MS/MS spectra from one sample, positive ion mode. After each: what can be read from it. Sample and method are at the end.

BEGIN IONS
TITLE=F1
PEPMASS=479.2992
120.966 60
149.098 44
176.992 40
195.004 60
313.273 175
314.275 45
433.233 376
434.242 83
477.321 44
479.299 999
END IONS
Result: Composition C25H44NaO7+; not identified further. This ion alone may not settle the call. Elutes at 384 s.

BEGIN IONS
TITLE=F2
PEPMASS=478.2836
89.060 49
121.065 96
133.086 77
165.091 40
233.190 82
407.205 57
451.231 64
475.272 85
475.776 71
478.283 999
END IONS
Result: Fragments with one fitting formula: 165.091 C10H13O2+, 133.086 C6H13O3+, 121.065 C8H9O+, 89.060 C4H9O2+. Often a marker: 133.086 (polyethylene glycol unit), 89.060 (polyethylene glycol unit); isomers are possible. Elutes at 393 s.

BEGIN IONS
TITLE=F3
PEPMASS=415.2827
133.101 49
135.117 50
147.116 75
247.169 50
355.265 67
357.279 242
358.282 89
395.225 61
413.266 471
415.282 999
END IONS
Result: Composition C24H40NaO4+; not identified further. Elutes at 355 s.

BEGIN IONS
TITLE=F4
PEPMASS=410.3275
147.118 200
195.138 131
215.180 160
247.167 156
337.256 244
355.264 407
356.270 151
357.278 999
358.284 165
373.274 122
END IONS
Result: Composition C24H44NO4+; not identified further. Elutes at 358 s.

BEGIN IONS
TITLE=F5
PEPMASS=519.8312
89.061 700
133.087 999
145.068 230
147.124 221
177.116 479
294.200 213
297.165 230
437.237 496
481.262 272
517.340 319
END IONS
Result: Fragments with one fitting formula: 133.087 C6H13O3+. Often a marker: 133.087 (polyethylene glycol unit); isomers are possible. Elutes at 373 s.

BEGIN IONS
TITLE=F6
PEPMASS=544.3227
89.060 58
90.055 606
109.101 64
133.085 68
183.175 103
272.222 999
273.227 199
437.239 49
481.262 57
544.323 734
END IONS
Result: Fragments with one fitting formula: 109.101 C8H13+, 90.055 C3H8NO2+, 89.060 C4H9O2+. Elutes at 373 s.

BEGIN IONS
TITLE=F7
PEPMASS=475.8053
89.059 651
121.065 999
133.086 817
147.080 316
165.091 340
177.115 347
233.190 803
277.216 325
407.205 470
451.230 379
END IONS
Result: Fragments with one fitting formula: 133.086 C6H13O3+, 121.065 C8H9O+, 89.059 C4H9O2+. Often a marker: 133.086 (polyethylene glycol unit), 89.059 (polyethylene glycol unit); isomers are possible. Elutes at 393 s.

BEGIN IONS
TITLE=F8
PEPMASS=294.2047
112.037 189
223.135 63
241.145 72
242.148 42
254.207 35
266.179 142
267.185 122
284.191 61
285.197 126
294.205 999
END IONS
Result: [M+Na]+ of C15H29NO3; probably N-Dodecanoyl-N-methylglycine, CCCCCCCCCCCC(=O)N(C)CC(=O)O or a near isomer. Elutes at 375 s.

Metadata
Species: Homo sapiens
Instrument: maXis
Preparation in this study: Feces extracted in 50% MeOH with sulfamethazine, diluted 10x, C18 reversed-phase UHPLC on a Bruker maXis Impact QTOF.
Material: feces
Treatment: with buffer
Method: C18 RP-UHPLC, Bruker maXis Impact
Clinical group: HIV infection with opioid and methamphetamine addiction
Extract: 50% methanol
Dataset: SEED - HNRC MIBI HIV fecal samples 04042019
Tags: CMI, SEED, HIV, fecal, Human
Accession: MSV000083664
